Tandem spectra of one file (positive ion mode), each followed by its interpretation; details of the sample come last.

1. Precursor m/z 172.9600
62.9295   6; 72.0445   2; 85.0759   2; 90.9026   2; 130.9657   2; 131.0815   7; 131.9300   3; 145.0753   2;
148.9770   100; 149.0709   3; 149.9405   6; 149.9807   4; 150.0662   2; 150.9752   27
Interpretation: Reads as inorganic or metal-containing ion. Observed at 11.8 min.

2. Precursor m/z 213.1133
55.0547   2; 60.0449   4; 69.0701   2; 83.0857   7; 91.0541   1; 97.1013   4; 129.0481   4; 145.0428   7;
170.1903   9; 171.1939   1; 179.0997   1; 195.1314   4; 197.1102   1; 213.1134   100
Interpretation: Ion formula probably C12H13N4+. This ion alone may not settle the call. Observed at 11.8 min.

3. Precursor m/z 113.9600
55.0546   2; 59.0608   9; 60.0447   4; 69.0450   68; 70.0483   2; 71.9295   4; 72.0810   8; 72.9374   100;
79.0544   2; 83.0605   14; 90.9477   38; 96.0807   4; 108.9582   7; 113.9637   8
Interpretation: Reads as inorganic or metal-containing ion. A better scan would help confirm this. Observed at 11.8 min.

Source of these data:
Instrument: Q Exactive
Run type: blank
Method: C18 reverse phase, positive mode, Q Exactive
Title: ONR Primary - Stool
